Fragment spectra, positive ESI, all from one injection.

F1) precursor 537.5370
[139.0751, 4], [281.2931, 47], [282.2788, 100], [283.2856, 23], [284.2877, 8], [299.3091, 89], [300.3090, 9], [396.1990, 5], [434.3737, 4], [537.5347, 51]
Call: [M+H]+ of C34H68N2O2; a weak lead is N-[2-(hexadecanoylamino)ethyl]hexadecanamide, CCCCCCCCCCCCCCCC(=O)NCCNC(=O)CCCCCCCCCCCCCCC or something close to it. Likely class: Fatty Acyls. A better scan would help confirm this. Confidence 0.61. It comes off at 7.4 min.
Possible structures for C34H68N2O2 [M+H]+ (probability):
  0.61 N-[2-(hexadecanoylamino)ethyl]hexadecanamide, CCCCCCCCCCCCCCCC(=O)NCCNC(=O)CCCCCCCCCCCCCCC
  0.39 not listed
Peaks:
  537.5347: C34H69N2O2+ (precursor)
  282.2788: C18H36NO+
  281.2931: C18H37N2+

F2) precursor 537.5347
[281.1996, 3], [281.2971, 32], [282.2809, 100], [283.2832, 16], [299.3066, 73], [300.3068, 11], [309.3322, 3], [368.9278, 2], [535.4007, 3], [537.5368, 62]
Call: Ion formula C34H69N2O2+; adduct and structure open. A better scan would help confirm this. It comes off at 7.4 min.

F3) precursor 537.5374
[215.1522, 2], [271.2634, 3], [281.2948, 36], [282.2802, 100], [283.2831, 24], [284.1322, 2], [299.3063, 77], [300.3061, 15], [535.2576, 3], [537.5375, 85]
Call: [M+H]+ of C34H68N2O2; a weak lead is N-[2-(hexadecanoylamino)ethyl]hexadecanamide, CCCCCCCCCCCCCCCC(=O)NCCNC(=O)CCCCCCCCCCCCCCC or something close to it. Likely class: Fatty Acyls. Confidence 0.66. It comes off at 7.5 min.
Possible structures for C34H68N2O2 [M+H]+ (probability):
  0.66 N-[2-(hexadecanoylamino)ethyl]hexadecanamide, CCCCCCCCCCCCCCCC(=O)NCCNC(=O)CCCCCCCCCCCCCCC
  0.34 not listed
Peaks:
  537.5375: C34H69N2O2+ (precursor)
  299.3063: C18H39N2O+
  282.2802: C18H36NO+
  281.2948: C18H37N2+

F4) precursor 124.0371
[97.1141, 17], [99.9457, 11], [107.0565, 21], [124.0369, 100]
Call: Best ion formula, uncertain: C4H7NNaO2+. A better scan would help confirm this. It comes off at 7.5 min.

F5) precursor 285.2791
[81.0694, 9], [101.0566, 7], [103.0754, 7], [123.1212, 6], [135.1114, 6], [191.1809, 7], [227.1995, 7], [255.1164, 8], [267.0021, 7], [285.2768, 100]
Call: Best ion formula, uncertain: C18H37O2+. It comes off at 7.5 min.

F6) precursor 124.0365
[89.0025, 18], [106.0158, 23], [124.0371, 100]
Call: Best ion formula, uncertain: C4H7NNaO2+. A better scan would help confirm this. It comes off at 7.6 min.

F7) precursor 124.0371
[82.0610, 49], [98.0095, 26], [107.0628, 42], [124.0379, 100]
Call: Best ion formula, uncertain: C4H7NNaO2+. A better scan would help confirm this. It comes off at 7.6 min.

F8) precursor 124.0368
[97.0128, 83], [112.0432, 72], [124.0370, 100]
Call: Ion C4H7NNaO2+, likely [M+Na]+ of C4H7NO2; structure open. A better scan would help confirm this. Confidence 0.70. It comes off at 7.7 min.

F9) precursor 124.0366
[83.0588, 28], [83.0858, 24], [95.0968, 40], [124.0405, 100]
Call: Best ion formula, uncertain: C4H7NNaO2+. A better scan would help confirm this. It comes off at 7.7 min.

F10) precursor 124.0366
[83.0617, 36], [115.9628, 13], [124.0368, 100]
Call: Best ion formula, uncertain: C4H7NNaO2+. A better scan would help confirm this. It comes off at 7.7 min.

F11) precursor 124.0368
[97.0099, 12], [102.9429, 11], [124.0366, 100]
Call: Best ion formula, uncertain: C4H7NNaO2+. A better scan would help confirm this. It comes off at 7.7 min.

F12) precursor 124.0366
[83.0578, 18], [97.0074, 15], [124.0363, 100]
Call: Best ion formula, uncertain: C4H7NNaO2+. A better scan would help confirm this. It comes off at 7.7 min.

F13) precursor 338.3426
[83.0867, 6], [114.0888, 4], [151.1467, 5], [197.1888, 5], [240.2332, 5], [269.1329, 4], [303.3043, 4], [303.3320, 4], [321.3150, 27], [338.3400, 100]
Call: Ion formula C22H44NO+; adduct and structure open. It comes off at 7.8 min.

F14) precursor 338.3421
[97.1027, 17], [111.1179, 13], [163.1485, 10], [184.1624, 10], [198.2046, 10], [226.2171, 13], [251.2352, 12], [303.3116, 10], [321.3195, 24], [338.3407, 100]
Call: Best ion formula, uncertain: C22H44NO+. It comes off at 7.8 min.

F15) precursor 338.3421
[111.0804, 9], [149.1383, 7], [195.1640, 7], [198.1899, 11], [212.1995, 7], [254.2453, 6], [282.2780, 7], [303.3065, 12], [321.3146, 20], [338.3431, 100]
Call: Best ion formula, uncertain: C22H44NO+. It comes off at 7.8 min.

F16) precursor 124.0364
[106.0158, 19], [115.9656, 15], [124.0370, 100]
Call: Best ion formula, uncertain: C4H7NNaO2+. A better scan would help confirm this. It comes off at 7.8 min.

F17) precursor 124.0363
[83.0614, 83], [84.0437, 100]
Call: Best ion formula, uncertain: C4H7NNaO2+. A better scan would help confirm this. Confidence 0.67. It comes off at 7.9 min.
Peaks:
  84.0437: C4H6NO+ loss of HNaO

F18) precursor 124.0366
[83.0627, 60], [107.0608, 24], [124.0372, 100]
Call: Best ion formula, uncertain: C4H7NNaO2+. A better scan would help confirm this. It comes off at 7.9 min.

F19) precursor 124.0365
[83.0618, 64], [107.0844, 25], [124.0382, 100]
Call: Best ion formula, uncertain: C4H7NNaO2+. A better scan would help confirm this. It comes off at 7.9 min.

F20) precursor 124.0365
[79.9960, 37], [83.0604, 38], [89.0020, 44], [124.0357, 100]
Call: Best ion formula, uncertain: C4H7NNaO2+. A better scan would help confirm this. It comes off at 8.0 min.

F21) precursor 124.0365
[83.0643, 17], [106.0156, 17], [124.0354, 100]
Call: Best ion formula, uncertain: C4H7NNaO2+. A better scan would help confirm this. It comes off at 8.0 min.

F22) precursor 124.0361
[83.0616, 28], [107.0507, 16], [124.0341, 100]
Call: Best ion formula, uncertain: C4H7NNaO2+. A better scan would help confirm this. It comes off at 8.0 min.

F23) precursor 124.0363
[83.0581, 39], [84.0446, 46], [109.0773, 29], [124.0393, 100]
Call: Best ion formula, uncertain: C4H7NNaO2+. A better scan would help confirm this. It comes off at 8.0 min.

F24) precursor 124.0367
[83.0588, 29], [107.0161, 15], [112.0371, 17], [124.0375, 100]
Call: Best ion formula, uncertain: C4H7NNaO2+. A better scan would help confirm this. It comes off at 8.1 min.

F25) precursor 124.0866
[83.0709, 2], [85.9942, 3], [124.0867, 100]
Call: Ion formula C6H10N3+; adduct and structure open. A better scan would help confirm this. It comes off at 8.2 min.

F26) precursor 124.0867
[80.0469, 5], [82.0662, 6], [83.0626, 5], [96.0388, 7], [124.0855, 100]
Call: Ion formula C6H10N3+; adduct and structure open. A better scan would help confirm this. It comes off at 8.3 min.

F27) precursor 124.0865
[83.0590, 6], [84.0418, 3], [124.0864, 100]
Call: Ion formula C6H10N3+; adduct and structure open. A better scan would help confirm this. It comes off at 8.3 min.

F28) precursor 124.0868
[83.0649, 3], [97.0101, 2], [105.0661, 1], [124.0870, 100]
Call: Ion C6H10N3+, likely [M+H]+ of C6H9N3; structure open. It comes off at 8.4 min.

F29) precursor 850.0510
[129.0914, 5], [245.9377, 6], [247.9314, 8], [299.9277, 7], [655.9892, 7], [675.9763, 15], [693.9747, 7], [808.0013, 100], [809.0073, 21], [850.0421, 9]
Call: Precursor loses C3H6 to 808.0013. By mass alone: 129.0914 C7H13O2+. It comes off at 8.5 min.

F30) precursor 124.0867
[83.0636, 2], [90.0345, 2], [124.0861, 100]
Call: Ion formula C6H10N3+; adduct and structure open. A better scan would help confirm this. It comes off at 8.5 min.
